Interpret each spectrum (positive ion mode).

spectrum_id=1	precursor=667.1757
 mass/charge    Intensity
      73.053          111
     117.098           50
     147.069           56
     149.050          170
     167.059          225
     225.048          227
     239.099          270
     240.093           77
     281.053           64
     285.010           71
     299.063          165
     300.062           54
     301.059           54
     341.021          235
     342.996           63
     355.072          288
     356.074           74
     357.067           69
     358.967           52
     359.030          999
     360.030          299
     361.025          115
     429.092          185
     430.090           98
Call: Reads as siloxane background ion. Confidence 0.95. Retention 484 s.

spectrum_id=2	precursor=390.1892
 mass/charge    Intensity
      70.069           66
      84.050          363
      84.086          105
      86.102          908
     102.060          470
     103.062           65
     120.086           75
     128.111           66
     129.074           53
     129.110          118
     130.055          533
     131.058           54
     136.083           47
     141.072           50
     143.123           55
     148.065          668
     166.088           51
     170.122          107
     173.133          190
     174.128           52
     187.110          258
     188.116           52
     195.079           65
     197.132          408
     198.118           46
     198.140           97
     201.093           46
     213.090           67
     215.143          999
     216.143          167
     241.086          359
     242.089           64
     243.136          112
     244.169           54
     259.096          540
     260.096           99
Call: Ion formula C16H28N3O8+; adduct and structure open. This scan alone may not settle the call. Much of the strong signal is not assigned to this ion. Retention 63 s.

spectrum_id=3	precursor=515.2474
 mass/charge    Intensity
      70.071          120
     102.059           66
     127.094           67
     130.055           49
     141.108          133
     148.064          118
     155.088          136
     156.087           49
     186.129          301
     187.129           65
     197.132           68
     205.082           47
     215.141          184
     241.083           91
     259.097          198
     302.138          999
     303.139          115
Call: Likely formula C21H34N6O9 ([M+H]+, ion C21H35N6O9+). Likely class: Carboxylic acids and derivatives. This scan alone may not settle the call. Confidence 0.89. Retention 139 s.
Structure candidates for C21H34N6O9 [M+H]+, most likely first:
  CC(C)C(NC(=O)C(N)CC(N)=O)C(=O)N1CCCC1C(=O)NCC(=O)NC(CCC(=O)O)C(=O)O (in silico), p=0.17
  other, p=0.83
Fragment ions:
  m/z 186.129 C13H16N+
  m/z 187.129 C6H15N6O+
  m/z 197.132 C15H17+
  m/z 302.138 C17H20NO4+

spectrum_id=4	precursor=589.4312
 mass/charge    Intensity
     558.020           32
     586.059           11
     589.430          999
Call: Best ion formula, uncertain: C30H62NaO9+. This ion alone may not settle the call. Retention 410 s.

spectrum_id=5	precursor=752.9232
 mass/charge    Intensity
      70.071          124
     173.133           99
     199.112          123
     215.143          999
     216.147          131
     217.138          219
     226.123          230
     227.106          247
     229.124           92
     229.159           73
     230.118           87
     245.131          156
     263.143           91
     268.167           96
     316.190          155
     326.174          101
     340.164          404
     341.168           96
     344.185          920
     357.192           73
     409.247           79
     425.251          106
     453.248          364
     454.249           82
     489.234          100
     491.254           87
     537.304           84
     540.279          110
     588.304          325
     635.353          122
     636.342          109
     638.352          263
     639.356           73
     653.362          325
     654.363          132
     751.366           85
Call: No formula scored well. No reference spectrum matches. Retention 212 s.

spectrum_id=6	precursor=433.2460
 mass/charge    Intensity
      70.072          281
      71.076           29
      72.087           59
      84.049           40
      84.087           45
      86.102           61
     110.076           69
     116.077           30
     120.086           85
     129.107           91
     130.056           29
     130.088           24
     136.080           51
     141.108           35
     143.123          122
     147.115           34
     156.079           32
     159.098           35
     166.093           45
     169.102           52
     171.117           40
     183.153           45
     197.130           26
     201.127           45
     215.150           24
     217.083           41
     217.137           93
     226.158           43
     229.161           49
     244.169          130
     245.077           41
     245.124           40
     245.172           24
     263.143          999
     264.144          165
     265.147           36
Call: Best ion formula, uncertain: C22H33N4O5+. Confidence 0.57. Retention 191 s.
Structure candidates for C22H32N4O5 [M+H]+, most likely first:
  CC(N)C(=O)NC(C(=O)N1CCCC1C(=O)NC(Cc1ccccc1)C(=O)O)C(C)C, p=0.20
  other, p=0.80
Fragment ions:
  m/z 169.102 C13H13+
  m/z 171.117 C13H15+
  m/z 201.127 C14H17O+
  m/z 217.083 C8H13N2O5+
  m/z 226.158 C16H20N+
  m/z 229.161 C16H21O+
  m/z 244.169 C16H22NO+
  m/z 263.143 C19H19O+

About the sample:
Organism or sample type: Staphylococcus aureus
Mass spectrometer: maXis
Preparation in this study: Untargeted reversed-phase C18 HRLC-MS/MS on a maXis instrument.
Medium: CA-MHB
Method: RP-C18 untargeted HRLC-MS/MS, maXis
Project: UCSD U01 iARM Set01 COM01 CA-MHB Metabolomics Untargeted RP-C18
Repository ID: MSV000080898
